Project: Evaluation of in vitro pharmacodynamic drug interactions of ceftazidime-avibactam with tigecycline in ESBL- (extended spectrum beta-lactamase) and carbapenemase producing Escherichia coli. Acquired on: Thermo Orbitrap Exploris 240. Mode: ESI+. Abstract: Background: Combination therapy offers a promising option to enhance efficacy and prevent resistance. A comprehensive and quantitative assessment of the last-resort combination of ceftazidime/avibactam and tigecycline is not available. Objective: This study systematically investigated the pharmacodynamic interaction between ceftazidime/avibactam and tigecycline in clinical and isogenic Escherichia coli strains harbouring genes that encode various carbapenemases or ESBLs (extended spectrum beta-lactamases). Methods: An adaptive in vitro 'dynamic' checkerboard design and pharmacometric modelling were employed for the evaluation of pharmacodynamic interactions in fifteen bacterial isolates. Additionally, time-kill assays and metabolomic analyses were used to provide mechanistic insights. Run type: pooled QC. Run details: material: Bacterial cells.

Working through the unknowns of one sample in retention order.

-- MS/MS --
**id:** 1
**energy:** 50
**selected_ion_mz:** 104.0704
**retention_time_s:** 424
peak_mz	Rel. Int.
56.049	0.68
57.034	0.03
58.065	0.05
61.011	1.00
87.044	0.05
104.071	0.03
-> Ion C4H10NO2+, likely [M+H]+ of C4H9NO2; structure open. Some main peaks are unassigned, so the spectrum may be mixed. The spectrum may be mixed.

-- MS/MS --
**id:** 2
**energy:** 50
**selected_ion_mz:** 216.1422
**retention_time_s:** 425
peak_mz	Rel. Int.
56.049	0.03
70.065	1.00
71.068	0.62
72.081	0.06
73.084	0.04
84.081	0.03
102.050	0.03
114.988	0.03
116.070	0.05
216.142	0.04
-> [M+H]+ of C10H18N2O3; probably H-Pro-Val-OH, CC(C)C(NC(=O)C1CCCN1)C(=O)O or a near isomer. Likely class: Carboxylic acids and derivatives. The selected precursor is its M+1 isotope peak. (p = 0.73)

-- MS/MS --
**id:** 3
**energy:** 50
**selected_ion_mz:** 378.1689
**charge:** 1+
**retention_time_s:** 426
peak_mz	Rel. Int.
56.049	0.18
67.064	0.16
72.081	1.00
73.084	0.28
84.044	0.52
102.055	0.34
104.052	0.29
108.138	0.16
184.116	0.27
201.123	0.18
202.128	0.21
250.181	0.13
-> Tentatively Val-Glu-Met, CSCCC(NC(=O)C(CCC(=O)O)NC(=O)C(N)C(C)C)C(=O)O or a related isomer (C15H27N3O6S, [M+H]+). (p = 0.51).
Assigned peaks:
201.123 C9H17N2O3+
184.116 C10H18NS+
104.052 C4H10NS+
102.055 C4H8NO2+
84.044 C4H6NO+
72.081 C4H10N+
56.049 C3H6N+
Chance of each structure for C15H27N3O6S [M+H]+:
Glu-Val-Met, CSCCC(NC(=O)C(NC(=O)C(N)CCC(=O)O)C(C)C)C(=O)O 17%
Val-Glu-Met, CSCCC(NC(=O)C(CCC(=O)O)NC(=O)C(N)C(C)C)C(=O)O 16%
none of these 67%

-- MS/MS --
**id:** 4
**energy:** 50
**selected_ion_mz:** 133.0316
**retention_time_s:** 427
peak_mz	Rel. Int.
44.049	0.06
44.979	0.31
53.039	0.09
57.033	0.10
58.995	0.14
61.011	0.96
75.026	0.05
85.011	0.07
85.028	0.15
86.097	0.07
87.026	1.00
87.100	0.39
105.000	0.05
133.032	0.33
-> Ion C5H9O2S+, likely [M+H]+ of C5H8O2S; structure open. (p = 0.73).
Assigned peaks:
133.032 precursor
105.000 C3H5O2S+ loss of C2H4
87.026 C4H7S+ loss of CH2O2
85.028 C4H5O2+ loss of CH4S
85.011 C4H5S+ loss of CH4O2
75.026 C3H7S+ loss of C2H2O2
61.011 C2H5S+ loss of C3H4O2
58.995 C2H3S+ loss of C3H6O2
57.033 C3H5O+ loss of C2H4OS
53.039 C4H5+ loss of CH4O2S
44.979 CHS+ loss of C4H8O2
Chance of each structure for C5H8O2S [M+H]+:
3-methylsulfanyloxolan-2-one, CSC1CCOC1=O 19%
none of these 81%

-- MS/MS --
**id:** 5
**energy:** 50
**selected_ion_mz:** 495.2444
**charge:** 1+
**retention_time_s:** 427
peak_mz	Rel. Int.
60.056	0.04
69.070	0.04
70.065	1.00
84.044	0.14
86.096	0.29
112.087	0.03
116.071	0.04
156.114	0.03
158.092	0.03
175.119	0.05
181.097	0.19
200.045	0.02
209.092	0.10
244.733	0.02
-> Ion formula C23H35N4O8+; adduct and structure open. Likely class: Carboxylic acids and derivatives. This scan alone may not settle the call. (p = 0.98).
Assigned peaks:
209.092 C10H13N2O3+
181.097 C9H13N2O2+
175.119 C6H15N4O2+
86.096 C5H12N+
84.044 C4H6NO+
70.065 C4H8N+

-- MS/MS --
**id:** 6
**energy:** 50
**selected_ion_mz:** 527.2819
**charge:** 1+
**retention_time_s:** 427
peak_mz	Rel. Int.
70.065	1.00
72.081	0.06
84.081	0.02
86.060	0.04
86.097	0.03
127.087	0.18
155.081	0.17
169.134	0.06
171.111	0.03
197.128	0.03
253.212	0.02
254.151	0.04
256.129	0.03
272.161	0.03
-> Tentative composition C23H39N6O8+. Likely class: Polypeptides. (p = 0.70).
Assigned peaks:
155.081 C7H11N2O2+
127.087 C6H11N2O+
86.060 C4H8NO+
72.081 C4H10N+
70.065 C4H8N+

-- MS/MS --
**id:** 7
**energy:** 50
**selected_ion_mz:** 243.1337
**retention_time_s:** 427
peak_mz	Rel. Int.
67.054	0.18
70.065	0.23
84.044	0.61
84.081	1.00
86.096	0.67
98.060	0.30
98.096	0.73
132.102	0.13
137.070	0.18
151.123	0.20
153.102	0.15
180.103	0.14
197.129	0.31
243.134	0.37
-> Ion formula C11H19N2O4+; adduct and structure open. This scan alone may not settle the call. (p = 0.97).
Assigned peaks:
243.134 precursor
197.129 C10H17N2O2+ loss of CH2O2
180.103 C10H14NO2+ loss of CH5NO2
153.102 C8H13N2O+ loss of C3H6O3
151.123 C9H15N2+ loss of C2H4O4
137.070 C7H9N2O+
132.102 C6H14NO2+
98.096 C6H12N+
98.060 C5H8NO+
86.096 C5H12N+
84.081 C5H10N+
84.044 C4H6NO+
70.065 C4H8N+
67.054 C5H7+

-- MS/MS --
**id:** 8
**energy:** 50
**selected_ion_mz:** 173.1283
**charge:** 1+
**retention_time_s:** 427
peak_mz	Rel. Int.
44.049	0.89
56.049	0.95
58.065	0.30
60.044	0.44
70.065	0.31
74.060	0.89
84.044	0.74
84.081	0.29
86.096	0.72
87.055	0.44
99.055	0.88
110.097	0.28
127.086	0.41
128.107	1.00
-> Ion C8H17N2O2+, likely [M+H]+ of C8H16N2O2; structure open. (p = 0.83).
Assigned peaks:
128.107 C7H14NO+ loss of CH3NO
127.086 C6H11N2O+ loss of C2H6O
110.097 C7H12N+ loss of CH5NO2
99.055 C4H7N2O+ loss of C4H10O
87.055 C3H7N2O+ loss of C5H10O
86.096 C5H12N+ loss of C3H5NO2
84.081 C5H10N+ loss of C3H7NO2
84.044 C4H6NO+ loss of C4H11NO
74.060 C3H8NO+ loss of C5H9NO
70.065 C4H8N+
60.044 C2H6NO+
58.065 C3H8N+
56.049 C3H6N+
44.049 C2H6N+
